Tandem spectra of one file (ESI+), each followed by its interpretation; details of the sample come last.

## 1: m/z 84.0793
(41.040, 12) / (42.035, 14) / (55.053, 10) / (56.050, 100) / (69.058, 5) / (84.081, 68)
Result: C5H10N+; most likely C5H9N as [M+H]+. No structure assigned. Estimated probability 0.86. Eluted at 3.0 min.
Peaks:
  41.040 C3H5+
  42.035 C2H4N+
  55.053 C4H7+
  56.050 C3H6N+
  84.081 C5H10N+ precursor
Chance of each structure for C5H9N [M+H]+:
  21% Pentanenitrile, CCCCC#N
  5% 2-ethyl-3-methyl-2H-azirine, CCC1N=C1C
  5% 2-Methylbutyronitrile, CCC(C)C#N
  69% other

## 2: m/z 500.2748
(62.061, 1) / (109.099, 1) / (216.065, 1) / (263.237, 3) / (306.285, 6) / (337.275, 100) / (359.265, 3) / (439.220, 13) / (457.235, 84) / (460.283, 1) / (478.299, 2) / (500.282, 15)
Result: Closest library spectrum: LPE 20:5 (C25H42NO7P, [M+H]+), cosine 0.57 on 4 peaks; too weak to name it. Eluted at 3.0 min.

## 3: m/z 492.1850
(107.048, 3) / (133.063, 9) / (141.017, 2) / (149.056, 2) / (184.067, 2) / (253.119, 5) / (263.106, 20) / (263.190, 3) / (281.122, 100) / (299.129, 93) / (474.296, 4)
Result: [M+NH4]+ of C24H26O10; a weak lead is Enterolactone 3''-glucuronide, O=C1OCC(Cc2cccc(OC3OC(C(=O)O)C(O)C(O)C3O)c2)C1Cc1cccc(O)c1 or something close to it. Estimated probability 0.51. Eluted at 3.1 min.
Peaks:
  133.063 C9H9O+
  253.119 C17H17O2+
  263.106 C18H15O2+
  281.122 C11H21O8+
  299.129 C18H19O4+
Chance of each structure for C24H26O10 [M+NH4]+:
  26% Enterolactone 3''-glucuronide, O=C1OCC(Cc2cccc(OC3OC(C(=O)O)C(O)C(O)C3O)c2)C1Cc1cccc(O)c1
  24% Enterolactone 3'-glucuronide, O=C1OCC(Cc2cccc(O)c2)C1Cc1cccc(OC2OC(C(=O)O)C(O)C(O)C2O)c1
  50% other

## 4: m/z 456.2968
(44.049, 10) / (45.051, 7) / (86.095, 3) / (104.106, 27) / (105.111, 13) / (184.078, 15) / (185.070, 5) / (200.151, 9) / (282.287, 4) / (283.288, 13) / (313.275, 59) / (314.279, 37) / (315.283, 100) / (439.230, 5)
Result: Tentative composition C21H45NO7P+. The selected precursor is its M+2 isotope peak. Estimated probability 0.83. Eluted at 3.1 min.

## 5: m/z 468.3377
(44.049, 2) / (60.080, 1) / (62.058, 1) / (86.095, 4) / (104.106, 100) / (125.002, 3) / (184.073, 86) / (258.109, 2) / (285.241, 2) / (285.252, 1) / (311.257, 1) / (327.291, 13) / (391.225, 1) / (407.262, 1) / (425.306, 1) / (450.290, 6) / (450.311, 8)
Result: Likely the lipid LPC O-15:0 (C23H50NO6P, [M+H]+). Estimated probability 0.76. Eluted at 3.1 min.
Peaks:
  104.106 C5H14NO+
  184.073 C5H15NO4P+
  327.291 C20H39O3+

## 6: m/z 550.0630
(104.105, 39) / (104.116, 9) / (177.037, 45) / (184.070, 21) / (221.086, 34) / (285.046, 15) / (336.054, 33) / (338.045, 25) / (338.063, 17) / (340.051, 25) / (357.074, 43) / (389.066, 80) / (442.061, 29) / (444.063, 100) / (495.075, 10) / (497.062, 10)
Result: Small ions: 104.116 C4H14N3+, 104.105 C5H14NO+. Possible markers: 104.105 (choline). Eluted at 3.1 min.

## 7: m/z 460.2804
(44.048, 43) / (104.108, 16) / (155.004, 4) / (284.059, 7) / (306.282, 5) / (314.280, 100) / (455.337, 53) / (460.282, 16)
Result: Small ions: 104.108 C5H14NO+, 44.048 C2H6N+. Possible markers: 104.108 (choline). Eluted at 3.0 min.

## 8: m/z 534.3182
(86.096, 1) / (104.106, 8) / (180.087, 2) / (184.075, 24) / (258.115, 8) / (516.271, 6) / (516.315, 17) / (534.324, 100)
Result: Small ions: 104.106 C5H14NO+. Possible markers: 104.106 (choline). Tentative formulas, best first: C26H48NO10+ (88% of fragment height). Eluted at 3.1 min.

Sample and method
Preparation in this study: UPLC-QTOF-MS of vinegar, positive mode.
Study design: Metabolites in vinegar were profiled by UPLC-QTOF-MS.
Method: positive mode UPLC-QTOF
Run type: pooled QC
Dataset: Analysis of metabolites in vinegar using UPLC-Qtof-MS
Repository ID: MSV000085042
